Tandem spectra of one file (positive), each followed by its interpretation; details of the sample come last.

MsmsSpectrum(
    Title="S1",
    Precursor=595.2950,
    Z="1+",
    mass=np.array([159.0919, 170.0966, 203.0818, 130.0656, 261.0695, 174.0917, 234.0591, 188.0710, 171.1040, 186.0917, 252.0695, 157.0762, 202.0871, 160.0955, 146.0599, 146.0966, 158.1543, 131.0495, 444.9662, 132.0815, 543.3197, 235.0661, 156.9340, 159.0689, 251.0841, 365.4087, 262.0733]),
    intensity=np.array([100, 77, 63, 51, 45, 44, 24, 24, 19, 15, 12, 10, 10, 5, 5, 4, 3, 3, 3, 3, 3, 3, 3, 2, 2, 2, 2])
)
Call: By mass alone: 159.0919 C10H11N2+, 157.0762 C10H9N2+, 130.0656 C9H8N+. Commonly read as 159.0919 (tryptophan immonium), 130.0656 (indole methylene), though other structures fit. Formula: undetermined. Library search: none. Observed at 18.4 min.

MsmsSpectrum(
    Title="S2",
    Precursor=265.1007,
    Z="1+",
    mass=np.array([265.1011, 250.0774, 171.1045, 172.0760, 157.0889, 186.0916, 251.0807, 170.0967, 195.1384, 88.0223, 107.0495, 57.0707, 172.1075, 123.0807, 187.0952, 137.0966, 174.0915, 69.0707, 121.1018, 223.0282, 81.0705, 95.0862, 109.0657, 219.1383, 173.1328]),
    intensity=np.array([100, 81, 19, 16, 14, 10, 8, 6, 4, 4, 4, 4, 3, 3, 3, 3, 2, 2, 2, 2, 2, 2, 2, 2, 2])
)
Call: Tentatively 5-(dimethylamino)-N-methylnaphthalene-1-sulfonamide, CNS(=O)(=O)c1cccc2c(N(C)C)cccc12 (C13H16N2O2S, [M+H]+). Class: Naphthalenes. Estimated probability 0.63. Observed at 18.4 min.
Candidates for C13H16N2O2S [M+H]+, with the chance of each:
5-(dimethylamino)-N-methylnaphthalene-1-sulfonamide, CNS(=O)(=O)c1cccc2c(N(C)C)cccc12 (63%)
something else (37%)
Peaks:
57.0707 C4H9+
88.0223 C3H6NS+ loss of C10H11NO2
107.0495 C7H7O+ loss of C6H10N2OS
157.0889 C11H11N+•
172.0760 C11H10NO+ loss of C2H7NOS
186.0916 C12H12NO+ loss of CH5NOS
250.0774 C12H14N2O2S+•
265.1011 C13H17N2O2S+ precursor

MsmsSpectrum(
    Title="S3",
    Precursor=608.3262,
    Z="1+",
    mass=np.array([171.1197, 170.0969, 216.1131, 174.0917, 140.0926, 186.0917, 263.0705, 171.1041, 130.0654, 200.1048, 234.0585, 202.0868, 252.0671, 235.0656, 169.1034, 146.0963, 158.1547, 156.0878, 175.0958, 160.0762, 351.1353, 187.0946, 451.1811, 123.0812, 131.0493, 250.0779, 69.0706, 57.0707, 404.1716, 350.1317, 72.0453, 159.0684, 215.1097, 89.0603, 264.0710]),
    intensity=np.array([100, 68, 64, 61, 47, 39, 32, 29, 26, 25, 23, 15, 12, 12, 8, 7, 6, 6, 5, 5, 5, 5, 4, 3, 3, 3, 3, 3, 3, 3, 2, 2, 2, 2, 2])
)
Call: By mass alone: 158.1547 C9H20NO+, 130.0654 C9H8N+. Commonly read as 130.0654 (indole methylene), though other structures fit. Formula: undetermined. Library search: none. Observed at 18.4 min.

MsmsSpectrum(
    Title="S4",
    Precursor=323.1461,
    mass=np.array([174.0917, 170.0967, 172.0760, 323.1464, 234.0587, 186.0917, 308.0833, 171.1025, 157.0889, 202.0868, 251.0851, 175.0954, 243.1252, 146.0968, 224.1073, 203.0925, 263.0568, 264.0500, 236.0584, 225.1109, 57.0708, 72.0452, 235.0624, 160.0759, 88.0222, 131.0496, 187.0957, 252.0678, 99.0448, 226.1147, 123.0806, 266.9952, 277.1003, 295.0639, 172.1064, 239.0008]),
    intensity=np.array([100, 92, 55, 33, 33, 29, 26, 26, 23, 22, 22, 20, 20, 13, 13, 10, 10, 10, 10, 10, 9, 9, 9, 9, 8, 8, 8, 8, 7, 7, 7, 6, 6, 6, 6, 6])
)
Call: By mass alone: 99.0448 C5H7O2+, 72.0452 C3H6NO+, 57.0708 C4H9+. Formula candidates: C13H27N2O3S2+ (score 0.10, explains 56%). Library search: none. Observed at 18.4 min.

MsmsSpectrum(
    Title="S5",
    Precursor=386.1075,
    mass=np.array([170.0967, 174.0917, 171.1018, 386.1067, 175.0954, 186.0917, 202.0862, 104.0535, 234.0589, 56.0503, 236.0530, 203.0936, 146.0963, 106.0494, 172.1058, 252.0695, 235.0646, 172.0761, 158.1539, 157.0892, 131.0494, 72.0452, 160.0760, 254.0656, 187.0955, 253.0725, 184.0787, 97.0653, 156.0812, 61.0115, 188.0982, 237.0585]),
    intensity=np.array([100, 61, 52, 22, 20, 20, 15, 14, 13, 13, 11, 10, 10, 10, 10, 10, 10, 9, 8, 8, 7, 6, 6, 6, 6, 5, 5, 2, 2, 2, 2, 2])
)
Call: By mass alone: 72.0452 C3H6NO+, 56.0503 C3H6N+. Formula: undetermined. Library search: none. Observed at 18.4 min.

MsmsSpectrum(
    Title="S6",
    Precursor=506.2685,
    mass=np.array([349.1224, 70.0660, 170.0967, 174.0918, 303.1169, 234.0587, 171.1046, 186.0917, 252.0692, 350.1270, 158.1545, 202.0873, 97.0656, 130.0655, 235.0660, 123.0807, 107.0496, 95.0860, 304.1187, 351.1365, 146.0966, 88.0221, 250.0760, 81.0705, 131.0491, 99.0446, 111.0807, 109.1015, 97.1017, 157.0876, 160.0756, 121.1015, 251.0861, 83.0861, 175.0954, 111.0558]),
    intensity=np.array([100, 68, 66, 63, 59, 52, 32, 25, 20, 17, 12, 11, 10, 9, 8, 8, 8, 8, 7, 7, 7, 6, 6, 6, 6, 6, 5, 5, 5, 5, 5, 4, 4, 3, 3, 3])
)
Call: By mass alone: 158.1545 C9H20NO+, 146.0966 C10H12N+, 130.0655 C9H8N+, 109.1015 C8H13+, 107.0496 C7H7O+, 99.0446 C5H7O2+, 97.0656 C6H9O+, 95.0860 C7H11+, 81.0705 C6H9+, 70.0660 C4H8N+. Commonly read as 70.0660 (proline immonium), though other structures fit. Formula candidates: C26H40N3O5S+ (score 0.28, explains 90%). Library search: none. Observed at 18.4 min.

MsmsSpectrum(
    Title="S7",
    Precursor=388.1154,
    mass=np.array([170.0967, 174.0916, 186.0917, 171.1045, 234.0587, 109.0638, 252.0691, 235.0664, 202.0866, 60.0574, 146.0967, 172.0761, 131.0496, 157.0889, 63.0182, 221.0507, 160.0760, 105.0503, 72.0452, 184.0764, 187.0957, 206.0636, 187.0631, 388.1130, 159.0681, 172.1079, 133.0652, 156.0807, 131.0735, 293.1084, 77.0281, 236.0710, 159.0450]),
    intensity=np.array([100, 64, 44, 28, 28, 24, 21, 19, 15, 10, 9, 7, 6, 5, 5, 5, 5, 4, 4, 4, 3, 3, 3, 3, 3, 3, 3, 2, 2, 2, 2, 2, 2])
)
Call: Formula candidates: C16H20F2N3O4S+ (score 0.68, explains 95%); C19H22N3O2S2+ (score 0.28, explains 89%). Top candidate: [M+H]+ of C16H19F2N3O4S. Assuming C16H20F2N3O4S+: assigned ions: 252.0691 C12H11FNO4+, 202.0866 C12H12NO2+, 186.0917 C12H12NO+, 172.0761 C11H10NO+, 160.0760 C10H10NO+, 146.0967 C10H12N+, 131.0496 C9H7O+. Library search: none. Observed at 18.4 min.

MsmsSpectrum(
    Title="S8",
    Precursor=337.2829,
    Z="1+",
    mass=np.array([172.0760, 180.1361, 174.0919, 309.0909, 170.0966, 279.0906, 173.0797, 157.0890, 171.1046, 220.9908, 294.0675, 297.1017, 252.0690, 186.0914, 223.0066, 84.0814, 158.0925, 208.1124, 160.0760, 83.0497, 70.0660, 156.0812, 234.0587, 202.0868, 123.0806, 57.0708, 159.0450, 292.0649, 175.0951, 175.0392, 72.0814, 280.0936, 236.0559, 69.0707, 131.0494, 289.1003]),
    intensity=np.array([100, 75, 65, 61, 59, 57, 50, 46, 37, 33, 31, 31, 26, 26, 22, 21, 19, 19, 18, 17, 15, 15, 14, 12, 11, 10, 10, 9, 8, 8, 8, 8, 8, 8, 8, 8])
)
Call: The ion is C18H38N2NaO2+. A better scan would help confirm this. Observed at 18.4 min.

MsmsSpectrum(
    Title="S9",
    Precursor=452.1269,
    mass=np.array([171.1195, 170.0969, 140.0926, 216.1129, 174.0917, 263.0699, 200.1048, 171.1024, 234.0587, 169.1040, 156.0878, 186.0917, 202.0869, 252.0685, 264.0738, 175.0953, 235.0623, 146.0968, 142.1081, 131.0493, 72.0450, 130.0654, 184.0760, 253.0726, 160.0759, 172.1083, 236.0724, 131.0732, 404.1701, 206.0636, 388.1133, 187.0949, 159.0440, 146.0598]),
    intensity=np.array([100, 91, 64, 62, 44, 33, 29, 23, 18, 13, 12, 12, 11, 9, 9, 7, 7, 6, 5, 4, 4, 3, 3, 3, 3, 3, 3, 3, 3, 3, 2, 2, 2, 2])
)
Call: By mass alone: 146.0968 C10H12N+. Formula: undetermined. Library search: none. Observed at 18.4 min.

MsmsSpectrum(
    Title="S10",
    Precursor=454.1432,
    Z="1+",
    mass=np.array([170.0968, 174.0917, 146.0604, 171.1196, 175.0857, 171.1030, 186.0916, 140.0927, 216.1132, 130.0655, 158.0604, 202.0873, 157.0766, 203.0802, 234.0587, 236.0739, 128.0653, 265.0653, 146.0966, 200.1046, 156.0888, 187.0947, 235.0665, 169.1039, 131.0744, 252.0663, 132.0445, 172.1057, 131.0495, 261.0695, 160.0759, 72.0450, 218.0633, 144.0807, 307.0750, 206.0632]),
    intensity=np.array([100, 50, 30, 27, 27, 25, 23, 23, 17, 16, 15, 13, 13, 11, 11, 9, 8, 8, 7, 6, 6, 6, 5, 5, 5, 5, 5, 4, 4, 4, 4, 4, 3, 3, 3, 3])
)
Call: Ion C23H24N3O5S+, likely [M+H]+ of C23H23N3O5S; structure open. Estimated probability 0.85. Observed at 18.4 min.
Candidates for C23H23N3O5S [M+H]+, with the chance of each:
CN(C)c1cccc2c(S(=O)(=O)NC(Cc3c[nH]c4ccc(O)cc34)C(=O)O)cccc12 (in silico) (11%)
something else (89%)
Peaks:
130.0655 C9H8N+
132.0445 C8H6NO+
146.0604 C9H8NO+
146.0966 C10H12N+
157.0766 C10H9N2+
158.0604 C10H8NO+
186.0916 C12H12NO+
200.1046 C8H14N3O3+
202.0873 C12H12NO2+
234.0587 C12H12NO2S+

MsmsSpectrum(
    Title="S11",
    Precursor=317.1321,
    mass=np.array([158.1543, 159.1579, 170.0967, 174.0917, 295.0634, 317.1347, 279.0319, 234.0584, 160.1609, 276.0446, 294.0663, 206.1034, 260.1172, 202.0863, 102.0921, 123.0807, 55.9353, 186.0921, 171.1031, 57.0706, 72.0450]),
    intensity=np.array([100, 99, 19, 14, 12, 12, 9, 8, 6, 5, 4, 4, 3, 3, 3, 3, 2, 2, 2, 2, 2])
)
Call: Best ion formula, uncertain: C17H21N2O2S+. A better scan would help confirm this. Observed at 18.4 min.

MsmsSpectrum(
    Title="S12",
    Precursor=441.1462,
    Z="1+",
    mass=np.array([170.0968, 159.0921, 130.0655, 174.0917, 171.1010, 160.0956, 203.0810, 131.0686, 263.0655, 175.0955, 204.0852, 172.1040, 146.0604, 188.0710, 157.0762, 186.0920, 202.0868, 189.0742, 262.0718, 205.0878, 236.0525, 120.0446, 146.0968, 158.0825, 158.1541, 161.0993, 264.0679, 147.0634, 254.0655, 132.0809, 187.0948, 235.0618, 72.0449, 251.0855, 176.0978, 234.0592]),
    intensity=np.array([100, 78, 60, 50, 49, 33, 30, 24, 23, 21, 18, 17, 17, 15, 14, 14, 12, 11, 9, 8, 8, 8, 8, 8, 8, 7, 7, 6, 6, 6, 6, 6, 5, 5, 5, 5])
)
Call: By mass alone: 159.0921 C10H11N2+, 158.0825 C7H12NO3+, 157.0762 C10H9N2+, 146.0968 C10H12N+, 132.0809 C9H10N+, 130.0655 C9H8N+, 72.0449 C3H6NO+. Commonly read as 159.0921 (tryptophan immonium), 130.0655 (indole methylene), though other structures fit. Formula: undetermined. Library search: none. Observed at 18.4 min.

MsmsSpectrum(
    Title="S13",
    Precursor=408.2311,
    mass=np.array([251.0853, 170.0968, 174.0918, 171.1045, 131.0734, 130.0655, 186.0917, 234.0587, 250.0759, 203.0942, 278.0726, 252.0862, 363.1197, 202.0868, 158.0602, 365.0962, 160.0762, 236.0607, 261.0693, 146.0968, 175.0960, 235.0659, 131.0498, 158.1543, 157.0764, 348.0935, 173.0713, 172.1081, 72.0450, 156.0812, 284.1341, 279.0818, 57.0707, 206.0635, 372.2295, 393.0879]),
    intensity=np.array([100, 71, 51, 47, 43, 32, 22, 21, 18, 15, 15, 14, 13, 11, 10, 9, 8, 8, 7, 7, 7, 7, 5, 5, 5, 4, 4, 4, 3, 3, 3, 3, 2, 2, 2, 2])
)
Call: By mass alone: 146.0968 C10H12N+, 130.0655 C9H8N+. Commonly read as 130.0655 (indole methylene), though other structures fit. Formula: undetermined. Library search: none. Observed at 18.4 min.

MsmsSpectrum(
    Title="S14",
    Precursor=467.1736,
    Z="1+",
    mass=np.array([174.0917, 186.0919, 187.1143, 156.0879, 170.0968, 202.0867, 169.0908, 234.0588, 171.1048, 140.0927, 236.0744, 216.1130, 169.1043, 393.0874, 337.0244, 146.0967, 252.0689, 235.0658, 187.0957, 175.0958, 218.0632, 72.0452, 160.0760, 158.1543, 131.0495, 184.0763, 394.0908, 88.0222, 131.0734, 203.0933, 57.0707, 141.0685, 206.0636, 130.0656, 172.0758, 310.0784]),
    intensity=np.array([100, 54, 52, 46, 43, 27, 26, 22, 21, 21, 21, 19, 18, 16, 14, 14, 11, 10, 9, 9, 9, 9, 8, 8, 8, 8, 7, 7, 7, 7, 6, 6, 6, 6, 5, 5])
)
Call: By mass alone: 146.0967 C10H12N+, 130.0656 C9H8N+, 72.0452 C3H6NO+, 57.0707 C4H9+. Formula: undetermined. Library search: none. Observed at 18.4 min.

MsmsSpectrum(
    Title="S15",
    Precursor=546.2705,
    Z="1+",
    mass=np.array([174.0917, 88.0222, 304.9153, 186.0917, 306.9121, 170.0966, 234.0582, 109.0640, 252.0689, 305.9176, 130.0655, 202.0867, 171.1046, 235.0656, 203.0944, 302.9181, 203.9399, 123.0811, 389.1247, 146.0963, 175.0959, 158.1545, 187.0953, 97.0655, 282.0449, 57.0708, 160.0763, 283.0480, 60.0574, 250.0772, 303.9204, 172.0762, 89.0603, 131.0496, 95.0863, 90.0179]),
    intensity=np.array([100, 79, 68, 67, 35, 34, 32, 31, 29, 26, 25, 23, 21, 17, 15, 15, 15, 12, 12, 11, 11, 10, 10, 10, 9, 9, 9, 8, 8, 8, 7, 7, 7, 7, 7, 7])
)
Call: By mass alone: 158.1545 C9H20NO+, 130.0655 C9H8N+, 123.0811 C8H11O+, 97.0655 C6H9O+, 95.0863 C7H11+, 89.0603 C4H9O2+, 57.0708 C4H9+. Commonly read as 130.0655 (indole methylene), though other structures fit. Formula: undetermined. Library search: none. Observed at 18.4 min.

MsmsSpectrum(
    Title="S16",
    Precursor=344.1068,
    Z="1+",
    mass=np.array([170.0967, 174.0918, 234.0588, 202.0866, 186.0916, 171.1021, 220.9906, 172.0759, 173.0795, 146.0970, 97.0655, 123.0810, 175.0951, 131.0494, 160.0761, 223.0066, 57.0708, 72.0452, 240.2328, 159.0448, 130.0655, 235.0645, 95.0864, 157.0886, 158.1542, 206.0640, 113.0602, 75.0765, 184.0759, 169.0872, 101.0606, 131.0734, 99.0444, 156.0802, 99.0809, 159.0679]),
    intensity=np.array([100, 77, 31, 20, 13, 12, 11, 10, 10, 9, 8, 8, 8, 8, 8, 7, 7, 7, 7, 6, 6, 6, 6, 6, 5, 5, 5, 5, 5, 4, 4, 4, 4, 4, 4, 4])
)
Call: Ion C17H18N3O3S+, likely [M+H]+ of C17H17N3O3S; structure open. Estimated probability 0.82. Observed at 18.4 min.
Peaks:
57.0708 C4H9+
72.0452 C3H6NO+
95.0864 C7H11+
97.0655 C6H9O+
99.0444 C5H7O2+
99.0809 C6H11O+
101.0606 C5H9O2+
113.0602 C6H9O2+
123.0810 C8H11O+
130.0655 C9H8N+
131.0494 C9H7O+
146.0970 C10H12N+ loss of C7H6N2O3S
159.0448 C10H7O2+ loss of C7H11N3OS
160.0761 C10H10NO+ loss of C7H8N2O2S
169.0872 C9H13O3+ loss of C8H5N3S
172.0759 C11H10NO+ loss of C6H8N2O2S
186.0916 C12H12NO+ loss of C5H6N2O2S
202.0866 C12H12NO2+ loss of C5H6N2OS
206.0640 C11H12NOS+ loss of C6H6N2O2
234.0588 C12H12NO2S+ loss of C5H6N2O

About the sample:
Source given for the study: environmental samples
Material: fracking fluid
Method: amino acid targeted analysis
Dataset: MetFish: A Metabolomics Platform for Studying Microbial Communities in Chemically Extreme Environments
